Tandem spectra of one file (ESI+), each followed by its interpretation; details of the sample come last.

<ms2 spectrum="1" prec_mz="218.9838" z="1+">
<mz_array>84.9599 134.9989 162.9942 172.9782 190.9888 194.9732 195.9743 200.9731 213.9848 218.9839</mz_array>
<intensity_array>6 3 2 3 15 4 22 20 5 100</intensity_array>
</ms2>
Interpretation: Reads as inorganic or metal-containing ion. It comes off at 0.5 min.

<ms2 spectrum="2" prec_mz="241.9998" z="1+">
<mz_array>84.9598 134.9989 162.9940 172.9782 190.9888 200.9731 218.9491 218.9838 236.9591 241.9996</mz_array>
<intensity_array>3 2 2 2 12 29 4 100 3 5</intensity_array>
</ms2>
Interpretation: Reads as inorganic or metal-containing ion. It comes off at 0.5 min.

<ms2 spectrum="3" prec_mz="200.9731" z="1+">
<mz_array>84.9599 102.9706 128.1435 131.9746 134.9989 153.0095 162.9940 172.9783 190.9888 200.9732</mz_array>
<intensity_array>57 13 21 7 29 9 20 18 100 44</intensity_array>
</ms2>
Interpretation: Reads as calcium adduct ion (CaC8H3NO3+). It comes off at 0.6 min.

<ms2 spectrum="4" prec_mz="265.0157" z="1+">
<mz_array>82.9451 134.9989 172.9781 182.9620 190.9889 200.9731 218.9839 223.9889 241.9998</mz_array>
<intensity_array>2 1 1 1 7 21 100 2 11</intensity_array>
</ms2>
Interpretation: Reads as metal adduct ion. It comes off at 0.6 min.

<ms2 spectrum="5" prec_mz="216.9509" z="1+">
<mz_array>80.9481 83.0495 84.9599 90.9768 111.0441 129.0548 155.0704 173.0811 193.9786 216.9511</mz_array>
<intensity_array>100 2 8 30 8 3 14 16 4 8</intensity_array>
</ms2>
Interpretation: Reads as inorganic or metal-containing ion. It comes off at 0.6 min.

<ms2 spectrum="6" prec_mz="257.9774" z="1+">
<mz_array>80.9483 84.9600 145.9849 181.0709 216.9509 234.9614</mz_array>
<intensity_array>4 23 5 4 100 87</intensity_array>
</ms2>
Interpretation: Reads as inorganic or metal-containing ion. It comes off at 0.6 min.

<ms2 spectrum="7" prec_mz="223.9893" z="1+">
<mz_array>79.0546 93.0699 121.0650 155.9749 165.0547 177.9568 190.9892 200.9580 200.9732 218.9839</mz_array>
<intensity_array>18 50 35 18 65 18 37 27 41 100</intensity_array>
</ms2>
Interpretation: Reads as inorganic or metal-containing ion. A better scan would help confirm this. It comes off at 0.6 min.

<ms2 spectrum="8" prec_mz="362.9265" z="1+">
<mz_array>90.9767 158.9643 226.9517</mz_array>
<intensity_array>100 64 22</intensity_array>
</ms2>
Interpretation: Reads as inorganic or metal-containing ion. It comes off at 0.6 min.

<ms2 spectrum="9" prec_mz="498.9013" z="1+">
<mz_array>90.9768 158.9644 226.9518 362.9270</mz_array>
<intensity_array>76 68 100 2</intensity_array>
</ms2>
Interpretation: Reads as salt cluster ion (C7H3O10F6Na6+). It comes off at 0.6 min.

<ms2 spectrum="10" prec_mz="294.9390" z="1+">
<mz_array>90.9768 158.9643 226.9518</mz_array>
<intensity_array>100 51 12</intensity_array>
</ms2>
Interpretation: Reads as inorganic or metal-containing ion. It comes off at 0.6 min.

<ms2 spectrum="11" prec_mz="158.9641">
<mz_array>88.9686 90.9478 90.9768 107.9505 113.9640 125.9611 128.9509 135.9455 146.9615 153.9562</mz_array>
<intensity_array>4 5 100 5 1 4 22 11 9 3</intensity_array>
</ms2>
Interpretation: Reads as inorganic or metal-containing ion. It comes off at 0.6 min.

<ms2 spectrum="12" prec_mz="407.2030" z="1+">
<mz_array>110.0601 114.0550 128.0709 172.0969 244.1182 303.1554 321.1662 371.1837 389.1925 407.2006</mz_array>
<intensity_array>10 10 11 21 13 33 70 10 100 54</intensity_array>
<ion>"C6H8NO+" "C5H8NO2+" "C6H10NO2+" "C8H14NO3+" "C11H18NO5+" "C13H23N2O6+" "C13H25N2O7+" "" "C17H29N2O8+" "C17H31N2O9+ precursor"</ion>
</ms2>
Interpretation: Best ion formula, uncertain: C17H31N2O9+. A better scan would help confirm this. It comes off at 0.7 min.

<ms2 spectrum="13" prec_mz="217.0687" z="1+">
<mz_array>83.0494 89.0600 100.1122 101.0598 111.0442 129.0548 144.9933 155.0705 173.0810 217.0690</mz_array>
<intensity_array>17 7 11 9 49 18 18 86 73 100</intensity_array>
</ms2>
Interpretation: Best ion formula, uncertain: C7H14NaO6+. A better scan would help confirm this. It comes off at 0.7 min.

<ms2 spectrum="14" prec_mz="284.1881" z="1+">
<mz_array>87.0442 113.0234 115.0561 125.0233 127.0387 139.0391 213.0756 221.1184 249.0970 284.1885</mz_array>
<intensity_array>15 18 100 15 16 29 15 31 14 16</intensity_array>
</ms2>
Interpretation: Unassigned. It comes off at 0.9 min.

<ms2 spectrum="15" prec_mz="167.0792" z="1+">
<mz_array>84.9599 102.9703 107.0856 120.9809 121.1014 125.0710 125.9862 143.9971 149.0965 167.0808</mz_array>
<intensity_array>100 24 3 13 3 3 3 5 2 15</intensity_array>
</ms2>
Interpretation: Reads as inorganic or metal-containing ion. It comes off at 0.9 min.

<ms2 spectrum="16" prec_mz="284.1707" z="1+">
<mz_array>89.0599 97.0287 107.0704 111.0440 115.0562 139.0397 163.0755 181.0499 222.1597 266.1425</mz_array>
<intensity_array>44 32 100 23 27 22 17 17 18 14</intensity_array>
<ion>"C4H9O2+" "C5H5O2+" "C4H11O3+" "C6H7O2+" "" "C7H7O3+" "" "" "" ""</ion>
</ms2>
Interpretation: Best ion formula, uncertain: C11H26NO7+. This ion alone may not settle the call. It comes off at 0.9 min.

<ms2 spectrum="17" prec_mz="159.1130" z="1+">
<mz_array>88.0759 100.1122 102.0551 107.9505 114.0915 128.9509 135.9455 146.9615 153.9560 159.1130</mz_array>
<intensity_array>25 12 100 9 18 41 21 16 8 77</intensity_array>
<ion>"C4H10NO+" "C6H14N+" "C4H8NO2+" "" "C6H12NO+" "" "" "" "" "C7H15N2O2+ precursor"</ion>
</ms2>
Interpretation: Best ion formula, uncertain: C7H15N2O2+. It comes off at 0.9 min.
Possible structures for C7H14N2O2 [M+H]+ (probability): 2-amino-4-(prop-2-enylamino)butanoic acid, C=CCNCCC(N)C(=O)O 10% | none of these 90%

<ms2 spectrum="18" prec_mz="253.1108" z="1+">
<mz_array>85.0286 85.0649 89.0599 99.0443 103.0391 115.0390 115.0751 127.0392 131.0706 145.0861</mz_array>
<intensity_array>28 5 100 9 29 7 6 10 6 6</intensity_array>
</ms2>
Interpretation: By mass alone: 145.0861 C7H13O3+, 131.0706 C6H11O3+, 103.0391 C4H7O3+, 89.0599 C4H9O2+. Tentative formulas, best first: C10H21O5S+ (90% of fragment height). It comes off at 0.9 min.

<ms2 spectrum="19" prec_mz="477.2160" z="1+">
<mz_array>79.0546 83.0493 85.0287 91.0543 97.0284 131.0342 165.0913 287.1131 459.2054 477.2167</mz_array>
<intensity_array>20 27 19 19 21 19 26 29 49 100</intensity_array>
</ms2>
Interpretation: Losses from the precursor: H2O to 459.2054. By mass alone: 131.0342 C5H7O4+, 97.0284 C5H5O2+, 91.0543 C7H7+, 85.0287 C4H5O2+, 83.0493 C5H7O+, 79.0546 C6H7+. Tentative formulas, best first: C22H37O9S+ (100% of fragment height). It comes off at 0.9 min.

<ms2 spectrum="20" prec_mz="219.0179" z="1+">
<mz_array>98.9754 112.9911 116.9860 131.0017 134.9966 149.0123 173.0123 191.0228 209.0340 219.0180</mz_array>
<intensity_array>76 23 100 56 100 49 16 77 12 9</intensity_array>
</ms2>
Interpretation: Reads as calcium adduct ion (CaC6H11O6+). It comes off at 1.0 min.

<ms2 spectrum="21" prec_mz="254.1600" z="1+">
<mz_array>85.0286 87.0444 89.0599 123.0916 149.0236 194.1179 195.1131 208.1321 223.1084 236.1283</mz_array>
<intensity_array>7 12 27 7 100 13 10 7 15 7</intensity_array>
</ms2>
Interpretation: By mass alone: 123.0916 C7H11N2+, 89.0599 C4H9O2+. It comes off at 1.0 min.

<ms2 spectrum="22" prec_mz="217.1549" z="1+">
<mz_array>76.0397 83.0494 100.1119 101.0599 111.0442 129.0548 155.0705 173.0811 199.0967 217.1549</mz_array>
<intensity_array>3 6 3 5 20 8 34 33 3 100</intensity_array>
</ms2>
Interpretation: Best ion formula, uncertain: C10H21N2O3+. This spectrum alone may not be enough to confirm it. It comes off at 1.0 min.

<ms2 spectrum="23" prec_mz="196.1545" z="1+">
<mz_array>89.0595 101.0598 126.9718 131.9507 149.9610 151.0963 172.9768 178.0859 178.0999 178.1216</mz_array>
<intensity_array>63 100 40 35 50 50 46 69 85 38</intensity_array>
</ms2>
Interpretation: Best ion formula, uncertain: C8H22NO4+. A better scan would help confirm this. It comes off at 1.0 min.

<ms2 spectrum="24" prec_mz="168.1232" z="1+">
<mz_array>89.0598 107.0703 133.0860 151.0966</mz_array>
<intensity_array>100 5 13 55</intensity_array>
<ion>"C4H9O2+ (piece *CCOCCO)" "C4H11O3+ (piece *OCCOCCO)" "C6H13O3+" "C6H15O4+"</ion>
</ms2>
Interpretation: [M+NH4]+ of C6H14O4, probably Triethylene glycol, OCCOCCOCCO. It comes off at 1.1 min.
Possible structures for C6H14O4 [M+NH4]+ (probability): Triethylene glycol, OCCOCCOCCO 81% | none of these 19%

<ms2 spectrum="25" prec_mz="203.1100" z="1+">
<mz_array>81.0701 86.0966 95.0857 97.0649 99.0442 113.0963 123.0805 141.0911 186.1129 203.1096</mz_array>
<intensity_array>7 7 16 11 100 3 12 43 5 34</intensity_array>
<ion>"C6H9+" "" "C7H11+" "C6H9O+" "C5H7O2+" "" "C8H11O+" "C8H13O2+" "" "C10H19O2S+ precursor"</ion>
</ms2>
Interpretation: Best ion formula, uncertain: C10H19O2S+. It comes off at 1.1 min.

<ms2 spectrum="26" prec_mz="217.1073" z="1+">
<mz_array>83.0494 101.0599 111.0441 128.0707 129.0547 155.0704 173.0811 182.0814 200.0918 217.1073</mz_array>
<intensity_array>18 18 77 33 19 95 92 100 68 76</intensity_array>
<ion>"C5H7O+" "C5H9O2+" "C6H7O2+" "" "C6H9O3+" "C8H11O3+" "C8H13O4+" "" "" "C10H17O5+ precursor"</ion>
</ms2>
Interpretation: Ion formula C10H17O5+; adduct and structure open. A better scan would help confirm this. It comes off at 1.1 min.

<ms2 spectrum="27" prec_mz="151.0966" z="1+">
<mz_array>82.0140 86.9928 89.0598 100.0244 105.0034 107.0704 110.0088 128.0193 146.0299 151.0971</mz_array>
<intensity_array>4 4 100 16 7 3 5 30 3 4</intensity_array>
<ion>"" "" "C4H9O2+ (piece *CCOCCO)" "" "" "" "" "" "" "C6H15O4+ precursor"</ion>
</ms2>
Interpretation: [M+H]+ of C6H14O4, probably Triethylene glycol, OCCOCCOCCO. Class: Organooxygen compounds. It comes off at 1.1 min.
Possible structures for C6H14O4 [M+H]+ (probability): Triethylene glycol, OCCOCCOCCO 80% | none of these 20%

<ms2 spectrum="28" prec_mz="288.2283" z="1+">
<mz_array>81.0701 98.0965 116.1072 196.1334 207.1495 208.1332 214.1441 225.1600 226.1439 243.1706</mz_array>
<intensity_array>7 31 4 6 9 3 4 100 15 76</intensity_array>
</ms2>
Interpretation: Losses from the precursor: C2H7N to 243.1706. Tentative formulas, best first: C14H30N3O3+ (87% of fragment height). If right, neutral C14H29N3O3, [M+H]+. Assuming C14H30N3O3+: main product ions: 243.1706 C12H23N2O3+, 225.1600 C12H21N2O2+, 207.1495 C12H19N2O+, 196.1334 C11H18NO2+, 98.0965 C6H12N+, 81.0701 C6H9+. It comes off at 1.2 min.

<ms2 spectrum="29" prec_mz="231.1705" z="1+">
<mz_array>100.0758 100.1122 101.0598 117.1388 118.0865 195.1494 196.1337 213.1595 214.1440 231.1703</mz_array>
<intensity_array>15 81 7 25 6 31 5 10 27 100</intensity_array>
<ion>"C5H10NO+" "C6H14N+ (piece *CCCCCCN)" "C5H9O2+" "C6H17N2+ (piece *NCCCCCCN)" "C5H12NO2+" "C11H19N2O+" "C11H18NO2+" "C11H21N2O2+" "C11H20NO3+" "C11H23N2O3+ precursor"</ion>
</ms2>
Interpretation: [M+H]+ of C11H22N2O3, probably 5-(6-aminohexylamino)-5-oxopentanoic acid, NCCCCCCNC(=O)CCCC(=O)O. Class: Fatty Acyls. It comes off at 1.2 min.
Possible structures for C11H22N2O3 [M+H]+ (probability): 5-(6-aminohexylamino)-5-oxopentanoic acid, NCCCCCCNC(=O)CCCC(=O)O 71% | none of these 29%

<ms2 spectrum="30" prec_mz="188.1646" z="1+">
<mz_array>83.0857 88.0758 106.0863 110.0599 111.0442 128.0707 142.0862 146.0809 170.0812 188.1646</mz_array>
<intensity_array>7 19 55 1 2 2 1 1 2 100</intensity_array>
<ion>"C6H11+" "C4H10NO+" "C4H12NO2+" "" "" "" "" "" "" "C10H22NO2+ precursor"</ion>
</ms2>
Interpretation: Tentatively Cyclohexyldiethanolamine, OCCN(CCO)C1CCCCC1 (C10H21NO2, [M+H]+). It comes off at 1.4 min.
Possible structures for C10H21NO2 [M+H]+ (probability): Cyclohexyldiethanolamine, OCCN(CCO)C1CCCCC1 68% | none of these 32%

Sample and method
Mass spectrometer: Q Exactive
Run details: run type: blank
Project: Moorea2021 Diel PearlJam Recharge
Keywords: Coral reefs, DOM
